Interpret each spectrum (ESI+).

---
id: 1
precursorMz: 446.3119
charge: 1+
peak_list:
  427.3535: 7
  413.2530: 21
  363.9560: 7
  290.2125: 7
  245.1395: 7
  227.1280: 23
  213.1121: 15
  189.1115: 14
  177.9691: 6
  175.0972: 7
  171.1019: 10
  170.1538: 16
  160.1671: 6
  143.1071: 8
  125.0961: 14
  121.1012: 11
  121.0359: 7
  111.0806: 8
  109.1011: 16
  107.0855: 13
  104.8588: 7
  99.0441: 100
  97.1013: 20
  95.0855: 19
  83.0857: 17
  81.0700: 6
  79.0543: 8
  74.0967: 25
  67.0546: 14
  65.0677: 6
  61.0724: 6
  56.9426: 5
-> Formula candidates: C23H44NO7+, score 0.57. Assuming C23H44NO7+: assigned ions: 245.1395 C12H21O5+, 227.1280 C12H19O4+, 213.1121 C11H17O4+, 189.1115 C9H17O4+, 175.0972 C8H15O4+, 171.1019 C9H15O3+, 170.1538 C10H20NO+, 143.1071 C8H15O2+, 125.0961 C8H13O+, 121.1012 C9H13+, 111.0806 C7H11O+, 109.1011 C8H13+, 107.0855 C8H11+, 99.0441 C5H7O2+, 97.1013 C7H13+, 95.0855 C7H11+, 83.0857 C6H11+, 81.0700 C6H9+, 79.0543 C6H7+, 74.0967 C4H12N+, 67.0546 C5H7+. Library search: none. Eluted at 267 s.

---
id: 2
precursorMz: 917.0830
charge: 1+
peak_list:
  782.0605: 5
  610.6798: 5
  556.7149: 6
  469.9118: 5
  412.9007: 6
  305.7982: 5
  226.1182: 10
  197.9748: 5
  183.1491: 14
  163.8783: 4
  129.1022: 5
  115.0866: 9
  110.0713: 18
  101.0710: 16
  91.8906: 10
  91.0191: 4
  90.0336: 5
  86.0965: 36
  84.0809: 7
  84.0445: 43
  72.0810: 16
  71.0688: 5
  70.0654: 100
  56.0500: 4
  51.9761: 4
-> By mass alone: 129.1022 C6H13N2O+, 115.0866 C5H11N2O+, 110.0713 C5H8N3+, 101.0710 C4H9N2O+, 86.0965 C5H12N+, 84.0809 C5H10N+, 84.0445 C4H6NO+, 72.0810 C4H10N+, 70.0654 C4H8N+. Possible markers: 110.0713 (histidine immonium), 86.0965 (leucine or isoleucine immonium), 84.0445 (glutamate or glutamine fragment). No formula scored well. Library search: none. Eluted at 268 s.

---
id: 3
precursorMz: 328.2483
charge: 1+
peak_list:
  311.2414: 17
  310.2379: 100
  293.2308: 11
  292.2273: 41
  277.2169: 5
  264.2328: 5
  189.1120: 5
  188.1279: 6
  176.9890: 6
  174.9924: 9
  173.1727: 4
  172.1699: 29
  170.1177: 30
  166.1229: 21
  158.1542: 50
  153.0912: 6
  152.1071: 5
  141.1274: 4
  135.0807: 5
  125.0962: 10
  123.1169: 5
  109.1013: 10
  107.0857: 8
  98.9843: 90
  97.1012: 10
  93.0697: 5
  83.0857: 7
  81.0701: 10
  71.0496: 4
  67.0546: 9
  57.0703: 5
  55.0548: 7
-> Ion C18H34NO4+, likely [M+H]+ of C18H33NO4; structure open. (p = 0.84). Eluted at 269 s.
Peaks: 55.0548 = C4H7+; 57.0703 = C4H9+; 67.0546 = C5H7+; 71.0496 = C4H7O+; 81.0701 = C6H9+; 83.0857 = C6H11+; 93.0697 = C7H9+; 97.1012 = C7H13+; 107.0857 = C8H11+; 109.1013 = C8H13+; 123.1169 = C9H15+; 125.0962 = C8H13O+; 135.0807 = C9H11O+ (C9H23NO3 lost); 141.1274 = C9H17O+ (C9H17NO3 lost); 152.1071 = C9H14NO+ (C9H20O3 lost); 153.0912 = C9H13O2+ (C9H21NO2 lost); 158.1542 = C9H20NO+ (C9H14O3 lost); 166.1229 = C10H16NO+ (C8H18O3 lost); 170.1177 = C9H16NO2+ (C9H18O2 lost); 172.1699 = C10H22NO+ (C8H12O3 lost); 188.1279 = C9H18NO3+ (C9H16O lost); 189.1120 = C9H17O4+ (C9H17N lost); 264.2328 = C17H30NO+ (CH2O2 + H2O lost); 292.2273 = C18H30NO2+ (2 H2O lost); 310.2379 = C18H32NO3+ (H2O lost)

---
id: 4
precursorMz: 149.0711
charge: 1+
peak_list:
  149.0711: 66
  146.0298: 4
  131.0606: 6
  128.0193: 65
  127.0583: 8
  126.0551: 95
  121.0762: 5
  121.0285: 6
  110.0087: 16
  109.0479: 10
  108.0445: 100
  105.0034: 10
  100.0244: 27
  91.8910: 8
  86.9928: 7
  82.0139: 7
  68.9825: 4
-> The ion is C8H9N2O+. Much of the strong signal is not assigned to this ion. Eluted at 270 s.

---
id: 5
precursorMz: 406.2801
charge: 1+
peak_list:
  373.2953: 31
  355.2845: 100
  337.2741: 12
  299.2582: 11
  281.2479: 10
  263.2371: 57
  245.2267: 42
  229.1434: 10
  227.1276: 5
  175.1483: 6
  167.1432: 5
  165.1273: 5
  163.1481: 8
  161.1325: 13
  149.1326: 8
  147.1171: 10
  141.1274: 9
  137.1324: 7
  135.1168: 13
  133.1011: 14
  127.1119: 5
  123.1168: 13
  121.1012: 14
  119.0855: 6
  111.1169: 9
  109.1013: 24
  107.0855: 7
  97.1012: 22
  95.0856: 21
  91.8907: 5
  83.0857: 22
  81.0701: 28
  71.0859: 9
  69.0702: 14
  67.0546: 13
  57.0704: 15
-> Ion formula probably C20H40NO7+. The call may need more than this one scan. (p = 0.55). Eluted at 271 s.
Peaks: 57.0704 = C4H9+; 67.0546 = C5H7+; 69.0702 = C5H9+; 71.0859 = C5H11+; 81.0701 = C6H9+; 83.0857 = C6H11+; 95.0856 = C7H11+; 97.1012 = C7H13+; 107.0855 = C8H11+; 109.1013 = C8H13+; 111.1169 = C8H15+; 119.0855 = C9H11+; 121.1012 = C9H13+; 123.1168 = C9H15+; 127.1119 = C8H15O+; 133.1011 = C10H13+; 135.1168 = C10H15+; 137.1324 = C10H17+; 141.1274 = C9H17O+; 147.1171 = C11H15+; 149.1326 = C11H17+; 161.1325 = C12H17+; 163.1481 = C12H19+; 165.1273 = C11H17O+; 167.1432 = C11H19O+; 175.1483 = C13H19+; 229.1434 = C12H21O4+ (C8H19NO3 lost); 245.2267 = C18H29+ (C2H11NO7 lost); 263.2371 = C18H31O+ (C2H9NO6 lost); 281.2479 = C18H33O2+ (C2H7NO5 lost); 299.2582 = C18H35O3+ (C2H5NO4 lost)

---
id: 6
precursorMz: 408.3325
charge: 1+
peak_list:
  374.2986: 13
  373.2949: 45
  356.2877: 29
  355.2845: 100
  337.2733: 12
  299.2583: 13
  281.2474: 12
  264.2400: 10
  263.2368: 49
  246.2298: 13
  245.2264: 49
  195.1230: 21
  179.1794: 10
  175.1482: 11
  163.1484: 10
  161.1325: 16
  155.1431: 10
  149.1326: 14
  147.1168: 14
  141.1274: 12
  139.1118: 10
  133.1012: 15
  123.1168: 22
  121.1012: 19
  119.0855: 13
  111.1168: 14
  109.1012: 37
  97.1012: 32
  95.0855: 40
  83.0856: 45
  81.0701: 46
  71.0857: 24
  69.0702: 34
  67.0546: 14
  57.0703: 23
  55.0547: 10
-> Ion formula probably C21H46NO6+. Another ion of the same compound would help confirm this. (p = 0.76). Eluted at 272 s.
Peaks: 55.0547 = C4H7+; 57.0703 = C4H9+; 67.0546 = C5H7+; 69.0702 = C5H9+; 71.0857 = C5H11+; 81.0701 = C6H9+; 83.0856 = C6H11+; 95.0855 = C7H11+; 97.1012 = C7H13+; 109.1012 = C8H13+; 111.1168 = C8H15+; 119.0855 = C9H11+; 121.1012 = C9H13+; 123.1168 = C9H15+; 133.1012 = C10H13+; 139.1118 = C9H15O+; 141.1274 = C9H17O+; 147.1168 = C11H15+; 149.1326 = C11H17+; 155.1431 = C10H19O+; 161.1325 = C12H17+; 163.1484 = C12H19+; 175.1482 = C13H19+; 179.1794 = C13H23+; 195.1230 = C8H19O5+; 245.2264 = C18H29+ (C3H17NO6 lost); 263.2368 = C18H31O+ (C3H15NO5 lost); 281.2474 = C18H33O2+ (C3H13NO4 lost); 299.2583 = C18H35O3+ (C3H11NO3 lost); 337.2733 = C21H37O3+ (H9NO3 lost); 355.2845 = C21H39O4+ (2 H2O + NH3 lost); 373.2949 = C21H41O5+ (H2O + NH3 lost)

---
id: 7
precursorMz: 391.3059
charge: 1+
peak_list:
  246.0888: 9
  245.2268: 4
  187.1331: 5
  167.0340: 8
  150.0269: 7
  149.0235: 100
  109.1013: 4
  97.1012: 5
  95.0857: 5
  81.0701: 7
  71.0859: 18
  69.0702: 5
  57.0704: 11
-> Ion C21H43O6+, likely [M+H]+ of C21H42O6; structure open. Eluted at 273 s.

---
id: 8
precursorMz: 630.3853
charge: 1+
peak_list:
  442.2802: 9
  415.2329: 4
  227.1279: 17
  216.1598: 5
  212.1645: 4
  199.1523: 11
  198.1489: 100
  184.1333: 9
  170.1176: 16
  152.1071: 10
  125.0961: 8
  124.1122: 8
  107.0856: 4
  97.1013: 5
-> Formula candidates: C32H56NO11+, score 0.81. Assuming C32H56NO11+: fragments: 442.2802 C23H40NO7+, 415.2329 C21H35O8+, 227.1279 C12H19O4+, 216.1598 C11H22NO3+, 212.1645 C12H22NO2+, 198.1489 C11H20NO2+, 184.1333 C10H18NO2+, 170.1176 C9H16NO2+, 152.1071 C9H14NO+, 125.0961 C8H13O+, 107.0856 C8H11+, 97.1013 C7H13+. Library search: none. Eluted at 274 s.

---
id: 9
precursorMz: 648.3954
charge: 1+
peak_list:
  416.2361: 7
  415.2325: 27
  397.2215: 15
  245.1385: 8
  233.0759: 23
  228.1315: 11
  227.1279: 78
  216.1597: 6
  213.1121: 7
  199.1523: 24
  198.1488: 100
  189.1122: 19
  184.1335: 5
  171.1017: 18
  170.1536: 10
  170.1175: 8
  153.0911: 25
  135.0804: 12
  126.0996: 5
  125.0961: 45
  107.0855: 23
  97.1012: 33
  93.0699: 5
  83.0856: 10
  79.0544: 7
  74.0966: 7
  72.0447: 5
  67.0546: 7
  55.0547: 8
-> Formula candidates: C32H58NO12+, score 0.61. Assuming C32H58NO12+: main product ions: 415.2325 C21H35O8+, 397.2215 C21H33O7+, 245.1385 C12H21O5+, 227.1279 C12H19O4+, 216.1597 C11H22NO3+, 213.1121 C11H17O4+, 198.1488 C11H20NO2+, 189.1122 C9H17O4+, 184.1335 C10H18NO2+, 171.1017 C9H15O3+, 170.1536 C10H20NO+, 170.1175 C9H16NO2+, 153.0911 C9H13O2+, 135.0804 C9H11O+, 125.0961 C8H13O+, 107.0855 C8H11+, 97.1012 C7H13+, 93.0699 C7H9+, 83.0856 C6H11+, 79.0544 C6H7+, 67.0546 C5H7+, 55.0547 C4H7+. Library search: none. Eluted at 277 s.

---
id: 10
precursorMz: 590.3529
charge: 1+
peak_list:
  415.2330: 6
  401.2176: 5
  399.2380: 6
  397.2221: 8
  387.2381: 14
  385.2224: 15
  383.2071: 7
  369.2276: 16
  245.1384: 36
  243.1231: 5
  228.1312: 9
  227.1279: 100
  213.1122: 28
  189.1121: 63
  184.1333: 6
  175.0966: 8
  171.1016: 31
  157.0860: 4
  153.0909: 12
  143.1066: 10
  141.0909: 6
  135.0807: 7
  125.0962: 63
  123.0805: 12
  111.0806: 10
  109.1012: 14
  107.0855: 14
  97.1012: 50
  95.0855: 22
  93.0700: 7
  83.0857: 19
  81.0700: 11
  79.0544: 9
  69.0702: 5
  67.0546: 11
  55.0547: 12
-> Formula candidates: C29H52NO11+, score 0.68. Assuming C29H52NO11+: main product ions: 415.2330 C21H35O8+, 401.2176 C20H33O8+, 399.2380 C21H35O7+, 397.2221 C21H33O7+, 387.2381 C20H35O7+, 385.2224 C20H33O7+, 383.2071 C20H31O7+, 369.2276 C20H33O6+, 245.1384 C12H21O5+, 243.1231 C12H19O5+, 227.1279 C12H19O4+, 213.1122 C11H17O4+, 189.1121 C9H17O4+, 184.1333 C10H18NO2+, 175.0966 C8H15O4+, 171.1016 C9H15O3+, 157.0860 C8H13O3+, 153.0909 C9H13O2+, 143.1066 C8H15O2+, 141.0909 C8H13O2+, 135.0807 C9H11O+, 125.0962 C8H13O+, 123.0805 C8H11O+, 111.0806 C7H11O+, 109.1012 C8H13+, 107.0855 C8H11+, 97.1012 C7H13+, 95.0855 C7H11+, 93.0700 C7H9+, 83.0857 C6H11+, 81.0700 C6H9+, 79.0544 C6H7+, 69.0702 C5H9+, 67.0546 C5H7+, 55.0547 C4H7+. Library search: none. Eluted at 277 s.

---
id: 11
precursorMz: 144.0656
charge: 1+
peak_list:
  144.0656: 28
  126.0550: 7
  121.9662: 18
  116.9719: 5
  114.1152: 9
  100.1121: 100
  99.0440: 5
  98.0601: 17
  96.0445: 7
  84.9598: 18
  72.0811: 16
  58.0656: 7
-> The ion is C6H10NO3+. Another ion of the same compound would help confirm this. Much of the strong signal is not assigned to this ion. Eluted at 279 s.

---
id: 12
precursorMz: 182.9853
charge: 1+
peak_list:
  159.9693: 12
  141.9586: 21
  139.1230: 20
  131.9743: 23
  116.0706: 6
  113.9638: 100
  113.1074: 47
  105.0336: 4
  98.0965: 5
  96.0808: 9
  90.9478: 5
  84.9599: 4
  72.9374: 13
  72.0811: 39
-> Likely inorganic or metal-containing ion. (p = 0.80). Eluted at 279 s.

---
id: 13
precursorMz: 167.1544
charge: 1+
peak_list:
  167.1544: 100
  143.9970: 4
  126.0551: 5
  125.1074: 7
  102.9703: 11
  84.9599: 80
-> Ion formula probably C10H19N2+. The call may need more than this one scan. Eluted at 280 s.

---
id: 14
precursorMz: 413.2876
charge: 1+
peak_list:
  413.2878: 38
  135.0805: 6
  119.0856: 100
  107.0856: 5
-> Ion formula probably C21H42NaO6+. Another ion of the same compound would help confirm this. (p = 0.75). Eluted at 282 s.
Peaks: 107.0856 = C8H11+; 119.0856 = C9H11+; 135.0805 = C9H11O+; 413.2878 = C21H42NaO6+ precursor

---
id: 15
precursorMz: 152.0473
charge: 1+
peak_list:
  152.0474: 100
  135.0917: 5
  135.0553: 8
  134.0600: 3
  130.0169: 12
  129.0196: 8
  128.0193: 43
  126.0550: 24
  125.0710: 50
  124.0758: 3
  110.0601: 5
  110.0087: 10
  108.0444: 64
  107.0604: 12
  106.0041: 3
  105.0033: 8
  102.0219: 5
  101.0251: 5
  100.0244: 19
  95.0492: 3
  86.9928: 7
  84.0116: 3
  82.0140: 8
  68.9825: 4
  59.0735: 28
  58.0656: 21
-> Ion formula probably C6H11KNO+. Another ion of the same compound would help confirm this. Much of the strong signal is not assigned to this ion. Eluted at 283 s.

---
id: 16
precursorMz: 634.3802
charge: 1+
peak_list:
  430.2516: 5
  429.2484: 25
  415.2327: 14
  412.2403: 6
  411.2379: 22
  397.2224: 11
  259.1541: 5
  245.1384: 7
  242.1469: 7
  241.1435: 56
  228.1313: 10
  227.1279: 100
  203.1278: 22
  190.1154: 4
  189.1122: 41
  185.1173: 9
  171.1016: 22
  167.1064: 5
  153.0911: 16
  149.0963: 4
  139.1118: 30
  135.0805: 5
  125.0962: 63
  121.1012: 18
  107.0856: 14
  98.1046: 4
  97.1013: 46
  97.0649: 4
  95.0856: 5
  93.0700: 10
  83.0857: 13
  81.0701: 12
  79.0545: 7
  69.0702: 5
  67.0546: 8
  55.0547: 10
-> Ion formula probably C31H56NO12+. Eluted at 284 s.
Peaks: 55.0547 = C4H7+; 67.0546 = C5H7+; 69.0702 = C5H9+; 79.0545 = C6H7+; 81.0701 = C6H9+; 83.0857 = C6H11+; 93.0700 = C7H9+; 95.0856 = C7H11+; 97.0649 = C6H9O+; 97.1013 = C7H13+; 107.0856 = C8H11+; 121.1012 = C9H13+; 125.0962 = C8H13O+; 135.0805 = C9H11O+; 139.1118 = C9H15O+; 149.0963 = C10H13O+; 153.0911 = C9H13O2+; 167.1064 = C10H15O2+; 171.1016 = C9H15O3+; 185.1173 = C10H17O3+; 189.1122 = C9H17O4+; 203.1278 = C10H19O4+; 227.1279 = C12H19O4+; 241.1435 = C13H21O4+; 245.1384 = C12H21O5+; 259.1541 = C13H23O5+; 397.2224 = C21H33O7+; 411.2379 = C22H35O7+; 415.2327 = C21H35O8+; 429.2484 = C22H37O8+

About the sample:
Source: Homo sapiens
Acquired on: Q Exactive
Run details: material: human milk
Repository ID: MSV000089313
